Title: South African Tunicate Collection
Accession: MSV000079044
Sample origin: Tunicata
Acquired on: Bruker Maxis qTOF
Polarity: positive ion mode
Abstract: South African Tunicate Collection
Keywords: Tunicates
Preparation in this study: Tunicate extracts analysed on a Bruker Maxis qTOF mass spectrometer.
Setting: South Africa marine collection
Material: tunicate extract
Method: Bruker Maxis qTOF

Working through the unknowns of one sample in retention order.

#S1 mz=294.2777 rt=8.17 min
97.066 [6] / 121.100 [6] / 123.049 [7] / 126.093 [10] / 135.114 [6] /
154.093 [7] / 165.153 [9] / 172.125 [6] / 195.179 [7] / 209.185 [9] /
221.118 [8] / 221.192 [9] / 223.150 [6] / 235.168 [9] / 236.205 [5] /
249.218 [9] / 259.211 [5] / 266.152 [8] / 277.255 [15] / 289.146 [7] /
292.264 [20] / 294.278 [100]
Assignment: Ion formula probably C19H36NO+. A better scan would help confirm this.

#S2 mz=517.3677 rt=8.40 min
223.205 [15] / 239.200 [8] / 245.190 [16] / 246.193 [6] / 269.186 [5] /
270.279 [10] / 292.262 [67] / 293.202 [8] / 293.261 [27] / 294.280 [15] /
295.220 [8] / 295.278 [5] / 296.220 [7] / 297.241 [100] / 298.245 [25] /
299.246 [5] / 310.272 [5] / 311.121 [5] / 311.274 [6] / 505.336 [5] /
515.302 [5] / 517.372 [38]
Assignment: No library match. Ranked ion formulas (unconfirmed): C27H53N2O5S+ (84% of fragment height).

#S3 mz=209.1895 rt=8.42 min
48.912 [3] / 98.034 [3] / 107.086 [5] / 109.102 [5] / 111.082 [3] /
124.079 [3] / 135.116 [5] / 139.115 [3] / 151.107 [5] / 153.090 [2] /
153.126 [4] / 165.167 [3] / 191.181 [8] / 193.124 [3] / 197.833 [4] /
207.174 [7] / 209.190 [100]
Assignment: Ion formula C14H25O+; adduct and structure open.

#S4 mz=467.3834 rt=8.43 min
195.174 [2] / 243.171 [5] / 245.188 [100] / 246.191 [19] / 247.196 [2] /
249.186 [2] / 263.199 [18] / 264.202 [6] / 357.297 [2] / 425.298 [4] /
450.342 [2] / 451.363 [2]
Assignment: Ion formula probably C30H52NaO2+. Confidence 0.85.
Peak assignments: m/z 263.199 C15H28NaO2+; m/z 245.188 C15H26NaO+; m/z 243.171 C15H24NaO+

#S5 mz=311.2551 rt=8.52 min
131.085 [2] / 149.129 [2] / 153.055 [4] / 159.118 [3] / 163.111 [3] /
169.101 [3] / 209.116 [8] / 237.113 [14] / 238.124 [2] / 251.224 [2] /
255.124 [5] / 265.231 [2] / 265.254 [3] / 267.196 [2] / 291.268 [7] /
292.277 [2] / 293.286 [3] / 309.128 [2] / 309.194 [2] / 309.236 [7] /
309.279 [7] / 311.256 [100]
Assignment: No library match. No formula scored well.

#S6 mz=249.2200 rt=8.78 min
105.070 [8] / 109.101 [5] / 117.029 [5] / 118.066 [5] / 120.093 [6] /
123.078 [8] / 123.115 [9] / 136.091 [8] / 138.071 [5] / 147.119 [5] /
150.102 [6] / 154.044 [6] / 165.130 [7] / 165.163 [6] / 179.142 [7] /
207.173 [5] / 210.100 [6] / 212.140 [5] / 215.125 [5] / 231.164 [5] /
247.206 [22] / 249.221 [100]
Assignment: Ion formula probably C17H29O+. A better scan would help confirm this.

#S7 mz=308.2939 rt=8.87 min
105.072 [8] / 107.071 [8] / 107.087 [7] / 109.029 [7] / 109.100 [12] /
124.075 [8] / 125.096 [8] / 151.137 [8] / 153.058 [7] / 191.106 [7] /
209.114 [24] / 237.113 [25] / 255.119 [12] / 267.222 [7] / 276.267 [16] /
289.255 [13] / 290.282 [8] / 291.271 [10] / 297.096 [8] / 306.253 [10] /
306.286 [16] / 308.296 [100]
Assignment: Ion formula probably C20H38NO+. A better scan would help confirm this.

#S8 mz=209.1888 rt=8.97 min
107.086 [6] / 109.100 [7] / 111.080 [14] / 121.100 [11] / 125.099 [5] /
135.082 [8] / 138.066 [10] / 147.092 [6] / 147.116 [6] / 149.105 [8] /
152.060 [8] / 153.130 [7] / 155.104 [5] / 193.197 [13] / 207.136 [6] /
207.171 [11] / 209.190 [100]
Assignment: Ion formula C14H25O+; adduct and structure open. A better scan would help confirm this.
